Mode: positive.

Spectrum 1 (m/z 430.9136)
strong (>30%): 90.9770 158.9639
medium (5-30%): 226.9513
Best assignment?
Reads as salt cluster ion (C6H6O12Na7+). (p = 0.84). Observed at 6.9 min.

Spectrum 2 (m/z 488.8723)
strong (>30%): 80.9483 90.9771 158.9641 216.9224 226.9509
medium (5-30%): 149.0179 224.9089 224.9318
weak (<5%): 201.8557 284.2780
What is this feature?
Reads as inorganic or metal-containing ion. (p = 0.80). Observed at 7.0 min.

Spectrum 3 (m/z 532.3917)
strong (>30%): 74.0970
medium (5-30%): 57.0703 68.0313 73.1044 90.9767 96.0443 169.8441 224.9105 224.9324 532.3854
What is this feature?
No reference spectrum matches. No confident formula. By mass alone: 96.0443 C5H6NO+, 74.0970 C4H12N+, 57.0703 C4H9+. Observed at 7.0 min.

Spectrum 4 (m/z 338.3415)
strong (>30%): 55.0550 [C4H7+] 57.0705 [C4H9+] 69.0705 [C5H9+] 71.0861 [C5H11+] 81.0704 [C6H9+] 83.0860 [C6H11+] 95.0860 [C7H11+] 97.1016 [C7H13+] 135.1172 [C10H15+] 338.3427 [C22H44NO+ precursor]
Which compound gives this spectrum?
Ion C22H44NO+, likely [M+H]+ of C22H43NO; structure open. Class: Fatty Acyls. (p = 0.93). Observed at 7.0 min.

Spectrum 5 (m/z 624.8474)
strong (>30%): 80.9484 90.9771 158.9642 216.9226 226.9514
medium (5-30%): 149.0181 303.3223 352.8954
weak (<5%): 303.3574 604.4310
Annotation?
Reads as inorganic or metal-containing ion. (p = 0.80). Observed at 7.0 min.

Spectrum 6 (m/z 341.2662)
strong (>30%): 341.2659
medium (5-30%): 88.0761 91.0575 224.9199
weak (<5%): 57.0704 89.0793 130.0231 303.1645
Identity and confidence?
The ion is C18H38NaO4+. Another ion of the same compound would help confirm this. Observed at 7.0 min.

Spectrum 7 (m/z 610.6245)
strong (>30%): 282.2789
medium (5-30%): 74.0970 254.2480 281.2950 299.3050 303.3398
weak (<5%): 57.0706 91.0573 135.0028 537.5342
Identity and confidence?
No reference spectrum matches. Ranked ion formulas (unconfirmed): C38H80N3O2+ (63% of fragment height). Top candidate: [M+H]+ of C38H79N3O2. Under C38H80N3O2+: peaks explained: 537.5342 C34H69N2O2+, 299.3050 C18H39N2O+, 282.2789 C18H36NO+, 281.2950 C18H37N2+, 254.2480 C16H32NO+, 74.0970 C4H12N+. Observed at 7.0 min.

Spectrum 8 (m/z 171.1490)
strong (>30%): 72.0449 [C3H6NO+ (loss of C6H13N)] 89.0714 [C3H9N2O+ (loss of C6H10)] 171.1492 [C9H19N2O+ precursor]
medium (5-30%): 55.0548 [C4H7+] 83.0858 [C6H11+ (loss of C3H8N2O)] 100.1123 [C6H14N+ (loss of C3H5NO)] 117.0092
Annotation?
Ion C9H19N2O+, likely [M+H]+ of C9H18N2O; structure open. (p = 0.90). Observed at 7.0 min.
Possible structures for C9H18N2O [M+H]+ (probability): 3-Cyclohexyl-1,1-dimethylurea, CN(C)C(=O)NC1CCCCC1 (0.28); something else (0.72)

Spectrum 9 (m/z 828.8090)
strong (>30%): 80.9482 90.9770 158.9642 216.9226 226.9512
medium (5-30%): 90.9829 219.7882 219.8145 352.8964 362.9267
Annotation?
Reads as salt cluster ion (C11H11O22ClNa13+). (p = 0.81). Observed at 7.1 min.

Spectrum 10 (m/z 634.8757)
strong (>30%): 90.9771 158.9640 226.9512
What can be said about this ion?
Reads as inorganic or metal-containing ion. (p = 0.80). Observed at 7.1 min.

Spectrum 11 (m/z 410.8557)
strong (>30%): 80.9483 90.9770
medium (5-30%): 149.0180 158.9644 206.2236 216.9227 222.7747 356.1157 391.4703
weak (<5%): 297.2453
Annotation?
Reads as inorganic or metal-containing ion. (p = 0.80). Observed at 7.1 min.

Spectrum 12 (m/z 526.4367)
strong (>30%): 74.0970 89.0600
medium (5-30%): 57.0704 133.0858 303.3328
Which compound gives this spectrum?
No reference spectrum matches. No confident formula. By mass alone: 133.0858 C6H13O3+, 89.0600 C4H9O2+, 74.0970 C4H12N+, 57.0704 C4H9+. Observed at 7.2 min.

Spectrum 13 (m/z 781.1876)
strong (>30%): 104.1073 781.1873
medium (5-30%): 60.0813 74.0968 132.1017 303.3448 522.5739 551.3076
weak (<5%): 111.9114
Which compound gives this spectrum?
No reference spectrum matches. No confident formula. By mass alone: 132.1017 C6H14NO2+, 104.1073 C5H14NO+, 74.0968 C4H12N+, 60.0813 C3H10N+. Observed at 7.2 min.

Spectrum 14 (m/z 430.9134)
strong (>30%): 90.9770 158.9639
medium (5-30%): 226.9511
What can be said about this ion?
Reads as salt cluster ion (C6H6O12Na7+). (p = 0.84). Observed at 7.3 min.

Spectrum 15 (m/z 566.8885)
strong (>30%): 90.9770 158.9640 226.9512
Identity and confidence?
Reads as inorganic or metal-containing ion. (p = 0.80). Observed at 7.3 min.

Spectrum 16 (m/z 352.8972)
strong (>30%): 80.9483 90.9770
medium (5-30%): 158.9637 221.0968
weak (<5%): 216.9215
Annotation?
Reads as inorganic or metal-containing ion. (p = 0.80). Observed at 7.4 min.

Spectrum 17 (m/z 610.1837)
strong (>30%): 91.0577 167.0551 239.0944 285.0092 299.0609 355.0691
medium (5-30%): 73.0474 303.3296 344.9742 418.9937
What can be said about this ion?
Reads as siloxane background ion. (p = 0.95). Observed at 7.4 min.

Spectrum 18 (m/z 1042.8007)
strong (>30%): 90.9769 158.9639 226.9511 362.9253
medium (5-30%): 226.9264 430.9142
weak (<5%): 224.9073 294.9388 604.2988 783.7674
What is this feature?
Reads as salt cluster ion (C15H11O26F6Na14+). (p = 0.90). Observed at 7.4 min.

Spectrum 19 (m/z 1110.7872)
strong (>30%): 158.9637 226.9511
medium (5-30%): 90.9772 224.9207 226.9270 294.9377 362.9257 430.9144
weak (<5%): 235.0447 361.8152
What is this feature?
Reads as salt cluster ion (C16H12O28F6Na15+). (p = 0.89). Observed at 7.4 min.

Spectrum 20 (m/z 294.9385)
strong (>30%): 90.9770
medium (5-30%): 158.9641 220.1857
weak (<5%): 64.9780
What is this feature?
Reads as inorganic or metal-containing ion. (p = 0.80). Observed at 7.4 min.

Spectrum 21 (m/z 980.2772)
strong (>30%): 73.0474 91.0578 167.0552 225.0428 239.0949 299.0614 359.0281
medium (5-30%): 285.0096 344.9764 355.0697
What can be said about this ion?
Reads as siloxane background ion. (p = 0.95). Observed at 7.4 min.

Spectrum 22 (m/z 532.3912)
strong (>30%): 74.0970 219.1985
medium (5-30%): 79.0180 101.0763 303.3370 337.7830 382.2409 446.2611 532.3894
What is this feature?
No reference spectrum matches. No confident formula. By mass alone: 79.0180 C5H3O+, 74.0970 C4H12N+. Observed at 7.4 min.

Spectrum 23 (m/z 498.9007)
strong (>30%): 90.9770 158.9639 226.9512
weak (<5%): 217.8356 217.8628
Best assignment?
Reads as salt cluster ion (C7H3O10F6Na6+). (p = 0.96). Observed at 7.4 min.

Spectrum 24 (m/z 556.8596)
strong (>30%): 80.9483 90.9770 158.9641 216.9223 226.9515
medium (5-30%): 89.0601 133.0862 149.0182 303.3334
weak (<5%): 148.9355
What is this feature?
Reads as inorganic or metal-containing ion. (p = 0.80). Observed at 7.5 min.

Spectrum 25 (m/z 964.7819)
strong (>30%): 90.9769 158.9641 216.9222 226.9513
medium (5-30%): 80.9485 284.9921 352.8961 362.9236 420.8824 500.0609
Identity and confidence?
Reads as salt cluster ion (C13H13O26ClNa15+). (p = 0.94). Observed at 7.5 min.

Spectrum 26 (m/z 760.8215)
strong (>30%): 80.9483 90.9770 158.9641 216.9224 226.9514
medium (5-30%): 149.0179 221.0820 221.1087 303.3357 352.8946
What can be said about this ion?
Reads as salt cluster ion (C10H10O20ClNa12+). (p = 0.74). Observed at 7.5 min.

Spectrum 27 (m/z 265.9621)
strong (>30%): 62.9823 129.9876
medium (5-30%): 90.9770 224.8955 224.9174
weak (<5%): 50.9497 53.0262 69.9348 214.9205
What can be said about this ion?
Reads as inorganic or metal-containing ion. (p = 0.80). Observed at 7.5 min.

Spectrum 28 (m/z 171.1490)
strong (>30%): 72.0449 [C3H6NO+ (loss of C6H13N)] 89.0714 [C3H9N2O+ (loss of C6H10)] 171.1490 [C9H19N2O+ precursor]
medium (5-30%): 55.0548 [C4H7+] 83.0861 [C6H11+ (loss of C3H8N2O)] 100.1120 [C6H14N+ (loss of C3H5NO)]
weak (<5%): 69.9756
Best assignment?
Ion C9H19N2O+, likely [M+H]+ of C9H18N2O; structure open. (p = 0.90). Observed at 7.5 min.
Possible structures for C9H18N2O [M+H]+ (probability): 3-Cyclohexyl-1,1-dimethylurea, CN(C)C(=O)NC1CCCCC1 (0.28); something else (0.72)

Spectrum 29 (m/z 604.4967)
strong (>30%): 57.0706 [C4H9+] 74.0970 105.0008 [C3H5O2S+]
medium (5-30%): 71.0861 [C5H11+] 73.0289 [C3H5O2+] 85.1017 [C6H13+] 97.1014 [C7H13+] 123.0115 [C3H7O3S+] 303.3200 345.2085
What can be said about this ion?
Tentative composition C34H70NO5S+. (p = 0.64). Observed at 7.5 min.

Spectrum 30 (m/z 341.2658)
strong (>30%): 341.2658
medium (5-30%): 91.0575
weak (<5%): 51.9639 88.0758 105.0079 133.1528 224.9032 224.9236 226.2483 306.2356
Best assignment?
The ion is C18H38NaO4+. Another ion of the same compound would help confirm this. Observed at 7.5 min.

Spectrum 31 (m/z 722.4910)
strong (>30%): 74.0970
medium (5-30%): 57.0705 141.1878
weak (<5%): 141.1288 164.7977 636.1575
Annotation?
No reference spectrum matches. No confident formula. By mass alone: 74.0970 C4H12N+, 57.0705 C4H9+. Observed at 7.5 min.

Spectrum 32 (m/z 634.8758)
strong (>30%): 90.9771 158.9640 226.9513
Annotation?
Reads as inorganic or metal-containing ion. (p = 0.80). Observed at 7.5 min.

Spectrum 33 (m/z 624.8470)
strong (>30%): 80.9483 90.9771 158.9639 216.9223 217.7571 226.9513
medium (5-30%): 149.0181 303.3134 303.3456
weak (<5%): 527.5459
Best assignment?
Reads as inorganic or metal-containing ion. (p = 0.80). Observed at 7.5 min.

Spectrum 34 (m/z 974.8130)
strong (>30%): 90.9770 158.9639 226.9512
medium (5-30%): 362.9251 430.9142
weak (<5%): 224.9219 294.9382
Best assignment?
Reads as salt cluster ion (C14H10O24F6Na13+). (p = 0.88). Observed at 7.5 min.

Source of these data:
Organism or sample type: Escherichia coli
MS platform: Q Exactive HF
Preparation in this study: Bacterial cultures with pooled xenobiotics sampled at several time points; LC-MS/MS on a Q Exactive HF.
Method: Q Exactive HF
Time: time point 2
Project: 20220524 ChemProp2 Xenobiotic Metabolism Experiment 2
Keywords: cyproconazole, Asulam, sulfamethoxazole, sulfadimethoxine
